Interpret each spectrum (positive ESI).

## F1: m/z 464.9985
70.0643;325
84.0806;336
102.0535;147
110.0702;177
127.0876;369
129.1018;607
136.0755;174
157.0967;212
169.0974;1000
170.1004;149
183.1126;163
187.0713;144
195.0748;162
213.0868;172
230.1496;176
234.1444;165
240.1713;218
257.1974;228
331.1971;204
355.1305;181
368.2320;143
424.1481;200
By mass alone: 102.0535 C4H8NO2+, 84.0806 C5H10N+, 70.0643 C4H8N+. Elutes at 3.2 min.

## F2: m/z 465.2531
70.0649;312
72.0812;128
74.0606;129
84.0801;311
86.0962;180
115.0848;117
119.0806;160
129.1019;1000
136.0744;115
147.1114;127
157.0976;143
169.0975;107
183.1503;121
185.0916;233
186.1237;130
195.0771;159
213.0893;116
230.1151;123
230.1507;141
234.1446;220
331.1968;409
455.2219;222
By mass alone: 115.0848 C5H11N2O+, 86.0962 C5H12N+, 84.0801 C5H10N+, 74.0606 C3H8NO+, 72.0812 C4H10N+, 70.0649 C4H8N+. Elutes at 3.3 min.

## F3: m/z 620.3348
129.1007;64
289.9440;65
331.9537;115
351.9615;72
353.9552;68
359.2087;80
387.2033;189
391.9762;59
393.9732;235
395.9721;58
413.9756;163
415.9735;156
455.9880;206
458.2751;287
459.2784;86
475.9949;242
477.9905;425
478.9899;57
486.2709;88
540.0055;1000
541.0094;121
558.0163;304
Tentative composition C27H47N7NaO8+. Another ion of the same compound would help confirm this. Some main peaks are unassigned, so the spectrum may be mixed. Elutes at 3.3 min.

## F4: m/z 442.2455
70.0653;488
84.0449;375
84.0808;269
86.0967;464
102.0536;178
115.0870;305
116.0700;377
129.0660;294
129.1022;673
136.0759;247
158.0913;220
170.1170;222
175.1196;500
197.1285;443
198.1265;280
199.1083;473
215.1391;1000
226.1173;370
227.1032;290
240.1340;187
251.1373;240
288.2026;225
By mass alone: 116.0700 C5H10NO2+, 115.0870 C5H11N2O+, 102.0536 C4H8NO2+, 86.0967 C5H12N+, 84.0808 C5H10N+, 84.0449 C4H6NO+, 70.0653 C4H8N+. Elutes at 3.3 min.

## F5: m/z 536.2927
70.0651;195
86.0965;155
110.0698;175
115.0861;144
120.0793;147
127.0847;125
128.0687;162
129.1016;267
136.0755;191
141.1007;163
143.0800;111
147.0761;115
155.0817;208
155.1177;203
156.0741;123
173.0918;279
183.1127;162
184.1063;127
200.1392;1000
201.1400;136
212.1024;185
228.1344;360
By mass alone: 115.0861 C5H11N2O+, 86.0965 C5H12N+, 70.0651 C4H8N+. Elutes at 3.3 min.

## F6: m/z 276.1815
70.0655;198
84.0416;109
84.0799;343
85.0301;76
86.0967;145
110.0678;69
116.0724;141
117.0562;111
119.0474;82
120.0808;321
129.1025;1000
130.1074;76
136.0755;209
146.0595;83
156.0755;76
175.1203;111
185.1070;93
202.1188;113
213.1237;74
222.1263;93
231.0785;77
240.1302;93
By mass alone: 86.0967 C5H12N+, 85.0301 C4H5O2+, 84.0799 C5H10N+, 70.0655 C4H8N+. Elutes at 3.3 min.

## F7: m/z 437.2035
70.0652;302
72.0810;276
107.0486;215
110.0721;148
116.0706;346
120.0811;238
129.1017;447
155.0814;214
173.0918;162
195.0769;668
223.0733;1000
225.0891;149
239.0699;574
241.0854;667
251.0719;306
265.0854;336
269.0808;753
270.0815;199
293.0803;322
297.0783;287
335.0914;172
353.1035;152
Tentative composition C20H29N4O7+. This scan alone may not settle the call. Elutes at 3.3 min.
Peaks: 70.0652 C4H8N+; 72.0810 C4H10N+; 107.0486 C7H7O+; 110.0721 C5H8N3+; 116.0706 C5H10NO2+; 120.0811 C8H10N+; 129.1017 C6H13N2O+; 155.0814 C7H11N2O2+; 173.0918 C7H13N2O3+; 195.0769 C9H11N2O3+; 239.0699 C15H11O3+ loss of C5H18N4O4; 241.0854 C15H13O3+ loss of C5H16N4O4; 265.0854 C17H13O3+ loss of C3H16N4O4; 293.0803 C18H13O4+ loss of C2H16N4O3; 297.0783 C17H13O5+ loss of C3H16N4O2

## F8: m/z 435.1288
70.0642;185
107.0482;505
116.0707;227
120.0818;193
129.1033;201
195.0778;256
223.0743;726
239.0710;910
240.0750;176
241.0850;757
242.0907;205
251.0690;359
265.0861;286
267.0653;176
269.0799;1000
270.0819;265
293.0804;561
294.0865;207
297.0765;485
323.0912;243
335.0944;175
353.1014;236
Formula candidates: C22H19N4O6+ 0.13. By mass alone: 116.0707 C5H10NO2+, 70.0642 C4H8N+. Elutes at 3.3 min.

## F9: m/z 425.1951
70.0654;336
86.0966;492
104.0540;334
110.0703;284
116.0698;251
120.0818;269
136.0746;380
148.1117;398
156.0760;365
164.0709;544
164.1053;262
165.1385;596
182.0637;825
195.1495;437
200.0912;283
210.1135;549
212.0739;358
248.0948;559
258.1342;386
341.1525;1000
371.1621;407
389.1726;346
Mass differences fit 2 H2O to 389.1726, 3 H2O to 371.1621. By mass alone: 116.0698 C5H10NO2+, 86.0966 C5H12N+, 70.0654 C4H8N+. Elutes at 3.3 min.

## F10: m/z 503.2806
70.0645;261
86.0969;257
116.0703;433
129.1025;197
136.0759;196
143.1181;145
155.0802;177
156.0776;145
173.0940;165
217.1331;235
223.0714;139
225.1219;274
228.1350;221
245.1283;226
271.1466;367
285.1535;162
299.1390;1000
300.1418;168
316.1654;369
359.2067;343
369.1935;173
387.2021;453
Tentative composition C21H39N6O8+. Another ion of the same compound would help confirm this. Elutes at 3.4 min.
Peaks: 70.0645 C4H8N+; 86.0969 C5H12N+; 116.0703 C5H10NO2+; 129.1025 C6H13N2O+; 136.0759 C8H10NO+; 143.1181 C7H15N2O+; 155.0802 C7H11N2O2+; 217.1331 C13H17N2O+; 225.1219 C11H17N2O3+; 245.1283 C14H17N2O2+

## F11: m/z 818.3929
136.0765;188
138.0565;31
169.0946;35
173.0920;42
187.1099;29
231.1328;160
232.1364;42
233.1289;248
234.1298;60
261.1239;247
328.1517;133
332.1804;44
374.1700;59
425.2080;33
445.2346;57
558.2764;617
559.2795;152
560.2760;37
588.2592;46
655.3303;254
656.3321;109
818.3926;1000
Tentative composition C38H56N7O13+. Elutes at 3.4 min.
Peaks: 136.0765 C8H10NO+; 138.0565 C7H8NO2+; 173.0920 C7H13N2O3+; 233.1289 C13H17N2O2+; 818.3926 precursor

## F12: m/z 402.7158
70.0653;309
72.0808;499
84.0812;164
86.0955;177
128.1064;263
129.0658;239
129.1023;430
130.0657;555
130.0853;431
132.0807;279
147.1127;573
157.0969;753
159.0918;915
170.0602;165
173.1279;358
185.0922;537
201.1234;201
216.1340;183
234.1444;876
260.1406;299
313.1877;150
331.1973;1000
By mass alone: 86.0955 C5H12N+, 84.0812 C5H10N+, 72.0808 C4H10N+, 70.0653 C4H8N+. Elutes at 3.4 min.

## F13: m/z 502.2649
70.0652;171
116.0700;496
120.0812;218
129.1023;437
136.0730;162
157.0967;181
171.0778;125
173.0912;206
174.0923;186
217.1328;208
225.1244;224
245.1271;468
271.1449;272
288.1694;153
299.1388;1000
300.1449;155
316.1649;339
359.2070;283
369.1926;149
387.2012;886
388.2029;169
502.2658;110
Tentative composition C25H36N5O6+. Elutes at 3.4 min.
Peaks: 70.0652 C4H8N+; 116.0700 C5H10NO2+; 120.0812 C8H10N+; 129.1023 C6H13N2O+; 157.0967 C7H13N2O2+; 171.0778 C7H11N2O3+; 173.0912 C7H13N2O3+; 174.0923 C11H12NO+; 217.1328 C13H17N2O+; 245.1271 C14H17N2O2+; 316.1649 C17H22N3O3+ loss of C8H14N2O3; 369.1926 C20H25N4O3+ loss of C5H11NO3; 387.2012 C20H27N4O4+ loss of C5H9NO2; 502.2658 precursor

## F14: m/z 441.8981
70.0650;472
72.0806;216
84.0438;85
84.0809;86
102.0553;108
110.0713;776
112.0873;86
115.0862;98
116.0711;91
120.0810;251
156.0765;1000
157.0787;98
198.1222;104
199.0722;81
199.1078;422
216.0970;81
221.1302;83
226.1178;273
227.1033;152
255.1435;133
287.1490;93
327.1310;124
By mass alone: 120.0810 C8H10N+, 116.0711 C5H10NO2+, 115.0862 C5H11N2O+, 102.0553 C4H8NO2+, 84.0809 C5H10N+, 72.0806 C4H10N+, 70.0650 C4H8N+. Elutes at 3.4 min.

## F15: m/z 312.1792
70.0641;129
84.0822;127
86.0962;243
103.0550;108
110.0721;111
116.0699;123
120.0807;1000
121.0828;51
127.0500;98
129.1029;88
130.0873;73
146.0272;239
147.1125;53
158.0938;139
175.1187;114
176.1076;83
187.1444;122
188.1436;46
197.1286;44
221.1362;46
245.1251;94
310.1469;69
Tentative composition C12H22N7O3+. The call may need more than this one scan. Elutes at 3.4 min.
Peaks: 70.0641 C4H8N+; 84.0822 C5H10N+; 86.0962 C5H12N+; 110.0721 C5H8N3+; 116.0699 C5H10NO2+ loss of C7H12N6O; 120.0807 C8H10N+ loss of C4H12N6O3; 127.0500 C5H7N2O2+ loss of C7H15N5O; 129.1029 C6H13N2O+ loss of C6H9N5O2; 130.0873 C6H12NO2+ loss of C6H10N6O; 147.1125 C6H15N2O2+ loss of C6H7N5O; 175.1187 C6H15N4O2+ loss of C6H7N3O; 187.1444 C9H19N2O2+ loss of C3H3N5O

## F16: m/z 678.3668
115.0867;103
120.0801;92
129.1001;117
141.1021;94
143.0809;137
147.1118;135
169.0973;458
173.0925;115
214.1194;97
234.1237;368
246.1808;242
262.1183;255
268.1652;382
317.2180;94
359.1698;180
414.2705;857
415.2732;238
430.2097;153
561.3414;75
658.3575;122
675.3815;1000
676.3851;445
Mass differences fit HF to 658.3575. By mass alone: 115.0867 C5H11N2O+. Elutes at 3.4 min.

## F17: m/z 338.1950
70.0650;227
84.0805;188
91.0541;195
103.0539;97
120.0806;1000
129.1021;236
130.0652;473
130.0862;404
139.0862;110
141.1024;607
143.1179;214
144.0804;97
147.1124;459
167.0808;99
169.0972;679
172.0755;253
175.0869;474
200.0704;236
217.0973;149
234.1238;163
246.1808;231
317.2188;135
By mass alone: 84.0805 C5H10N+, 70.0650 C4H8N+. Elutes at 3.4 min.

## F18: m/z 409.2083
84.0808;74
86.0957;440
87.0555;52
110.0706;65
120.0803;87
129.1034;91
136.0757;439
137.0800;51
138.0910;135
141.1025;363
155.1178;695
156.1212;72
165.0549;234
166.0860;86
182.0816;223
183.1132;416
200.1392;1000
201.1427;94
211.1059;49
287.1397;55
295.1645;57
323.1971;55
[M+H]+ of C19H28N4O6; a weak lead is Asn-Leu-Tyr, CC(C)CC(NC(=O)C(N)CC(N)=O)C(=O)NC(Cc1ccc(O)cc1)C(=O)O or something close to it. Elutes at 3.4 min.
Peaks: 84.0808 C5H10N+; 86.0957 C5H12N+; 87.0555 C3H7N2O+; 110.0706 C5H8N3+; 120.0803 C8H10N+; 129.1034 C6H13N2O+; 136.0757 C8H10NO+; 138.0910 C8H12NO+; 141.1025 C7H13N2O+; 155.1178 C8H15N2O+; 165.0549 C9H9O3+; 166.0860 C9H12NO2+; 182.0816 C9H12NO3+; 183.1132 C9H15N2O2+; 200.1392 C9H18N3O2+; 211.1059 C10H15N2O3+ loss of C9H14N2O3; 287.1397 C16H19N2O3+ loss of C3H10N2O3; 295.1645 C15H23N2O4+ loss of C4H6N2O2; 323.1971 C17H27N2O4+ loss of C2H2N2O2
Structure candidates for C19H28N4O6 [M+H]+, most likely first: Asn-Leu-Tyr, CC(C)CC(NC(=O)C(N)CC(N)=O)C(=O)NC(Cc1ccc(O)cc1)C(=O)O (0.42); Asn-Ile-Tyr, CCC(C)C(NC(=O)C(N)CC(N)=O)C(=O)NC(Cc1ccc(O)cc1)C(=O)O (0.10); something else (0.48)

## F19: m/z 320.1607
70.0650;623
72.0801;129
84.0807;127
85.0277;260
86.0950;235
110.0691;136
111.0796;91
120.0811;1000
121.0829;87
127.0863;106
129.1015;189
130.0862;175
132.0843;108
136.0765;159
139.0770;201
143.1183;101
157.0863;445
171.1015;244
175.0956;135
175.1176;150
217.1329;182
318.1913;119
[M+H]+ of C16H21N3O4; a weak lead is Pro-Phe-Gly, O=C(O)CNC(=O)C(Cc1ccccc1)NC(=O)C1CCCN1 or something close to it. This scan alone may not settle the call. Elutes at 3.4 min.
Peaks: 70.0650 C4H8N+; 72.0801 C4H10N+; 84.0807 C5H10N+; 85.0277 C4H5O2+; 86.0950 C5H12N+; 111.0796 C7H11O+; 120.0811 C8H10N+; 127.0863 C6H11N2O+ loss of C10H11NO3; 129.1015 C6H13N2O+ loss of C10H9NO3; 130.0862 C6H12NO2+ loss of C10H10N2O2; 136.0765 C8H10NO+ loss of C8H12N2O3; 143.1183 C7H15N2O+ loss of C9H7NO3; 157.0863 C8H13O3+ loss of C8H9N3O; 171.1015 C9H15O3+ loss of C7H7N3O; 175.0956 C8H15O4+ loss of C8H7N3; 217.1329 C13H17N2O+ loss of C3H5NO3
Structure candidates for C16H21N3O4 [M+H]+, most likely first: Pro-Phe-Gly, O=C(O)CNC(=O)C(Cc1ccccc1)NC(=O)C1CCCN1 (0.59); something else (0.41)

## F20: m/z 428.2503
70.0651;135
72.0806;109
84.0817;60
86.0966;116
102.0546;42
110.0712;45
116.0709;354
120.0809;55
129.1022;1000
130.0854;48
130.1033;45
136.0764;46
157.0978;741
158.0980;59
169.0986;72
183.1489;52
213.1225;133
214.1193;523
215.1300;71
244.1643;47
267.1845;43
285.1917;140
[M+H]+ of C19H33N5O6; a weak lead is CC(C)C(NC(=O)CN)C(=O)NCC(=O)NC(C(=O)N1CCCC1C(=O)O)C(C)C or something close to it. Likely class: Polypeptides. Elutes at 3.4 min.
Peaks: 70.0651 C4H8N+; 72.0806 C4H10N+; 84.0817 C5H10N+; 86.0966 C5H12N+; 102.0546 C4H8NO2+; 110.0712 C5H8N3+; 116.0709 C5H10NO2+; 120.0809 C8H10N+; 129.1022 C6H13N2O+; 130.0854 C6H12NO2+; 136.0764 C8H10NO+; 157.0978 C7H13N2O2+; 169.0986 C8H13N2O2+; 183.1489 C10H19N2O+; 213.1225 C10H17N2O3+; 214.1193 C9H16N3O3+; 244.1643 C11H22N3O3+ loss of C8H12N2O3; 267.1845 C18H23N2+ loss of CH11N3O6; 285.1917 C13H25N4O3+ loss of C6H9NO3
Structure candidates for C19H33N5O6 [M+H]+, most likely first: CC(C)C(NC(=O)CN)C(=O)NCC(=O)NC(C(=O)N1CCCC1C(=O)O)C(C)C (0.59); something else (0.41)

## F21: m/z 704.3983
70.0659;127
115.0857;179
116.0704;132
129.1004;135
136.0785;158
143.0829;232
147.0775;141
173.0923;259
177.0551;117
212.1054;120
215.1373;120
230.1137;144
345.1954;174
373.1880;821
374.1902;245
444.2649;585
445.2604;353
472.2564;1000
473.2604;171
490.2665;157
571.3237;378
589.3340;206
By mass alone: 116.0704 C5H10NO2+, 115.0857 C5H11N2O+, 70.0659 C4H8N+. Elutes at 3.5 min.

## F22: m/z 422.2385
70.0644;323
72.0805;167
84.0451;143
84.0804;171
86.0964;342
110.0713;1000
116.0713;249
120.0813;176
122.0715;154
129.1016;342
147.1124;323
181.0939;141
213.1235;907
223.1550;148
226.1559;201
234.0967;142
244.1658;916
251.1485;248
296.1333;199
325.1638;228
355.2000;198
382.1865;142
By mass alone: 116.0713 C5H10NO2+, 86.0964 C5H12N+, 84.0804 C5H10N+, 84.0451 C4H6NO+, 72.0805 C4H10N+, 70.0644 C4H8N+. Elutes at 3.5 min.

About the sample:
Organism listed for the study: Acinonyx jubatus
MS platform: maXis
Study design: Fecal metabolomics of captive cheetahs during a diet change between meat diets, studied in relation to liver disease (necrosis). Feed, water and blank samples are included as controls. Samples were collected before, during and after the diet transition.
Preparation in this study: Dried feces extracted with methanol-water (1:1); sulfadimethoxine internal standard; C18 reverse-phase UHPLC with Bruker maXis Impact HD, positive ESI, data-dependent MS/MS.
Method: C18 positive ESI maXis
Title: SEED - Cheetah diet / liver necrosis study -- data with LC RT shift
